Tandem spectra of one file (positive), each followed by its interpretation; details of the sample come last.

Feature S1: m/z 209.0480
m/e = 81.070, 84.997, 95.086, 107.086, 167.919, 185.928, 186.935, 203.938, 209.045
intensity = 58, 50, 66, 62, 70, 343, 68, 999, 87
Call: Reads as inorganic or metal-containing ion. (p = 0.80). Retention time: 8.8 min.

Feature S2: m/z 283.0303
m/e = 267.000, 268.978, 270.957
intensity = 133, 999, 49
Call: Reads as inorganic or metal-containing ion. (p = 0.80). Retention time: 8.9 min.

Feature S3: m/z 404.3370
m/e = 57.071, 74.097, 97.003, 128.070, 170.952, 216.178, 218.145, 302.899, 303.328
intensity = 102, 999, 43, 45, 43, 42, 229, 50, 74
ion = C4H9+, C4H12N+, -, C6H10NO2+, -, -, -, -, -
Call: Best ion formula, uncertain: C22H46NO5+. (p = 0.71). Retention time: 8.9 min.
Ranked candidates: CC(C)(C)NC1C(O)OC(COC(C)(C)C)C(OC(C)(C)C)C1OC(C)(C)C as [M+H]+ 0.09 | 2-(diethylaminomethyl)-6-dodecoxyoxane-3,4,5-triol, CCCCCCCCCCCCOC1OC(CN(CC)CC)C(O)C(O)C1O as [M+H]+ 0.03 | dodecyl 2-[2-(2-methylpentoxy)-2-oxoethoxy]acetate, CCCCCCCCCCCCOC(=O)COCC(=O)OCC(C)CCC as [M+NH4]+ 0.03 | not listed 0.85

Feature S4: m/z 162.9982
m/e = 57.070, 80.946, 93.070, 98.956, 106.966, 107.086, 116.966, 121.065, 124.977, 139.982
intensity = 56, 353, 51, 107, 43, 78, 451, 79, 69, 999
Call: Reads as inorganic or metal-containing ion. (p = 0.80). Retention time: 9.0 min.

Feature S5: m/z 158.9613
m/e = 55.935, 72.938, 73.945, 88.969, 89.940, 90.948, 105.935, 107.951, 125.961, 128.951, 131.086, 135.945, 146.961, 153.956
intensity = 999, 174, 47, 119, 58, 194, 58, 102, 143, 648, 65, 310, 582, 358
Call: Reads as inorganic or metal-containing ion. (p = 0.80). Retention time: 9.1 min.

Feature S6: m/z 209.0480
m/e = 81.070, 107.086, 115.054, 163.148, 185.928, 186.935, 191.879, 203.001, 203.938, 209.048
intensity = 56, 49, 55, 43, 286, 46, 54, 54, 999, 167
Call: Reads as inorganic or metal-containing ion. This scan alone may not settle the call. (p = 0.78). Retention time: 9.6 min.

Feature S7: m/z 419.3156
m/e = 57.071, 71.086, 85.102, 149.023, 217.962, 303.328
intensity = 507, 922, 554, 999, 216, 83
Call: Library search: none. Candidate ion formulas, none certain: C26H43O4+ (score 0.71, explains 65%). Top candidate: [M+H]+ of C26H42O4. Assuming C26H43O4+: fragment formulas: 149.023 C8H5O3+, 85.102 C6H13+, 71.086 C5H11+, 57.071 C4H9+. Retention time: 9.7 min.

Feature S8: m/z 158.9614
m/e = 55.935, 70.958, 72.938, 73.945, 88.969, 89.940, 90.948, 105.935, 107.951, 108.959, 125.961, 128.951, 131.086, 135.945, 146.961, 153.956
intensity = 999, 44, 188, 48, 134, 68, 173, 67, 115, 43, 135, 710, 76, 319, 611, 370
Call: Reads as inorganic or metal-containing ion. (p = 0.80). Retention time: 9.9 min.

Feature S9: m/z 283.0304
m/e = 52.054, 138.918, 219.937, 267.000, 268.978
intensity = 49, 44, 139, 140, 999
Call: Reads as inorganic or metal-containing ion. (p = 0.65). Retention time: 10.1 min.

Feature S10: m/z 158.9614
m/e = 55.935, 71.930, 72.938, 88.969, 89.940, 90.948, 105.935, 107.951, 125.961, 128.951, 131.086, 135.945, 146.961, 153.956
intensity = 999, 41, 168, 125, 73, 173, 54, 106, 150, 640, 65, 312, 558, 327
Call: Reads as inorganic or metal-containing ion. (p = 0.80). Retention time: 10.4 min.

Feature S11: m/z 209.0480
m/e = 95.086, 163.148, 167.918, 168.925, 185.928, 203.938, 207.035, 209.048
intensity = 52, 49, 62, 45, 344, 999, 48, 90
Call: Reads as inorganic or metal-containing ion. (p = 0.80). Retention time: 10.5 min.

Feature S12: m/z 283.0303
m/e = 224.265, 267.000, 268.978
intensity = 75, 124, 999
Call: Reads as inorganic or metal-containing ion. This scan alone may not settle the call. (p = 0.78). Retention time: 10.5 min.

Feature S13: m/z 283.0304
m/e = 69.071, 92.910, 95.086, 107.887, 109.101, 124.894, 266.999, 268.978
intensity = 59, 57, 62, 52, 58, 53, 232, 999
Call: Reads as inorganic or metal-containing ion. This scan alone may not settle the call. (p = 0.78). Retention time: 10.6 min.

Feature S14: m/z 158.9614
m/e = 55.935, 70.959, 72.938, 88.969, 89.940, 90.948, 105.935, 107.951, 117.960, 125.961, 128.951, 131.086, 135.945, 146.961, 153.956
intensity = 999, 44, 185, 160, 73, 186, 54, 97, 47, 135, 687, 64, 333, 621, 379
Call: Reads as inorganic or metal-containing ion. (p = 0.80). Retention time: 10.9 min.

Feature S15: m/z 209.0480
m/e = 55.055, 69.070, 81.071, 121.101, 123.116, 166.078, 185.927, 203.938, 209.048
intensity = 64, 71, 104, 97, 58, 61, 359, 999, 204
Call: Reads as inorganic or metal-containing ion. (p = 0.80). Retention time: 10.9 min.

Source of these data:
Species: Trichormus variabilis ATCC 29413
Mass spectrometer: Q Exactive HF
Sample metadata: extract: solid phase extraction; material: culture supernatant; setting: shaking flask culture
Dataset: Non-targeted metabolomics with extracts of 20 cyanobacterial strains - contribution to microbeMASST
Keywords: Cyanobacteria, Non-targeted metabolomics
